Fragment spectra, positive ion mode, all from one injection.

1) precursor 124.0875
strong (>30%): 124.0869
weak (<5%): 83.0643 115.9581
Composition C6H10N3+; not identified further. A better scan would help confirm this. tR 692 s.

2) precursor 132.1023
strong (>30%): 86.0981 [C5H12N+ (loss of CH2O2)] 132.1023 [precursor]
medium (5-30%): 111.0230
weak (<5%): 87.1026 97.0072
Tentatively Leucine, CC(C)CC(N)C(=O)O or a related isomer (C6H13NO2, [M+H]+). Class: Carboxylic acids and derivatives. A better scan would help confirm this. Confidence 0.67. tR 708 s.
Structure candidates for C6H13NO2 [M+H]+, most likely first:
Leucine, CC(C)CC(N)C(=O)O, p=0.67
Isoleucine, CCC(C)C(N)C(=O)O, p=0.04
something else, p=0.29

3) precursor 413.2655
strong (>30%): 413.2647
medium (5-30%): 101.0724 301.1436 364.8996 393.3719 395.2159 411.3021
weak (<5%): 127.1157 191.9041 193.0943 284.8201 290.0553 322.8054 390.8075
Best ion formula, uncertain: C24H38NaO4+. A better scan would help confirm this. tR 700 s.

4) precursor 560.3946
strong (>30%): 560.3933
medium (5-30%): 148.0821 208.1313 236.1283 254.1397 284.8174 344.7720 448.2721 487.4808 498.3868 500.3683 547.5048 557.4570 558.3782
Tentative formulas, best first: C33H54NO6+ (score 0.28, explains 47%). tR 696 s.

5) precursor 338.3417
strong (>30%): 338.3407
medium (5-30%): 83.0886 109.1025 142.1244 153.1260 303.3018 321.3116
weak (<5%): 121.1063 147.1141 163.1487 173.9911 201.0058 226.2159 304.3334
A weak lead: FA 22:1 amide, C22H43NO, [M+H]+. tR 692 s.

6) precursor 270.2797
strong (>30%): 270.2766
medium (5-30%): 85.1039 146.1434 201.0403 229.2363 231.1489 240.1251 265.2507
Best ion formula, uncertain: C17H36NO+. A better scan would help confirm this. tR 682 s.

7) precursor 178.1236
strong (>30%): 178.1230 [precursor]
medium (5-30%): 119.0507 [C8H7O+ (loss of C3H9N)]
weak (<5%): 137.9224 153.9354
Composition C11H16NO+; not identified further. A better scan would help confirm this. Confidence 0.98. tR 694 s.

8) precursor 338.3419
strong (>30%): 338.3422 [precursor]
medium (5-30%): 83.0874 97.0664 [C6H9O+] 97.1017 [C7H13+] 135.1167 [C10H15+] 177.1628 [C13H21+] 198.1859 [C12H24NO+] 254.2415 303.3047 [C22H39+ (loss of H2O + NH3)] 321.3156 [C22H41O+ (loss of NH3)]
weak (<5%): 81.0723 85.1029 95.0870 [C7H11+] 114.0936
Best ion formula, uncertain: C22H44NO+. Confidence 0.85. tR 696 s.

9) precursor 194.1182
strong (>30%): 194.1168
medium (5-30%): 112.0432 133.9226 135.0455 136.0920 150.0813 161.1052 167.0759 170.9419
Best ion formula, uncertain: C11H16NO2+. A better scan would help confirm this. tR 687 s.

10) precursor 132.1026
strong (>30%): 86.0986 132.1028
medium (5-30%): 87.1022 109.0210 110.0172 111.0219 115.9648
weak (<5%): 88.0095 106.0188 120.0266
Composition C6H14NO2+; not identified further. A better scan would help confirm this. tR 687 s.

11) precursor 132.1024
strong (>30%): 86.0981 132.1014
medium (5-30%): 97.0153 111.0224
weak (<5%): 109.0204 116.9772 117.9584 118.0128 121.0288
Composition C6H14NO2+; not identified further. A better scan would help confirm this. tR 700 s.

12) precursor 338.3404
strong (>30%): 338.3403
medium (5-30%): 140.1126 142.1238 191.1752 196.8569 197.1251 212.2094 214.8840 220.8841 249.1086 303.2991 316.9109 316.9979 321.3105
Best ion formula, uncertain: C22H44NO+. A better scan would help confirm this. tR 692 s.

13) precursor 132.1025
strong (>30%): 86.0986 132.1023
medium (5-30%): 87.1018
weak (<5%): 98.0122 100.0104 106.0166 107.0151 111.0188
Composition C6H14NO2+; not identified further. A better scan would help confirm this. tR 698 s.

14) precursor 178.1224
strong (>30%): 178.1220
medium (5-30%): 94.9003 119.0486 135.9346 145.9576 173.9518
Best ion formula, uncertain: C11H16NO+. tR 693 s.

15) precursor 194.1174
strong (>30%): 194.1169 [precursor]
medium (5-30%): 94.0651 [C6H8N+] 135.0449 [C8H7O2+ (loss of C3H9N)] 137.0951 [C9H13O+ (loss of C2H3NO)] 150.0524 151.0845 154.9757 179.1365
weak (<5%): 136.0425
Likely formula C11H15NO2 ([M+H]+, ion C11H16NO2+). Confidence 0.72. tR 688 s.
Structure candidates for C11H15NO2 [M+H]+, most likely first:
1,3-Benzodioxolylbutanamine, CCC(N)Cc1ccc2c(c1)OCO2, p=0.10
N-(1,3-benzodioxol-5-ylmethyl)propan-2-amine, CC(C)NCc1ccc2c(c1)OCO2, p=0.03
something else, p=0.87

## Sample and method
Mass spectrometer: maXis
Run type: blank
Project: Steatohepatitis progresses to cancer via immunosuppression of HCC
Tags: HCC, NAFLD, NASH
MassIVE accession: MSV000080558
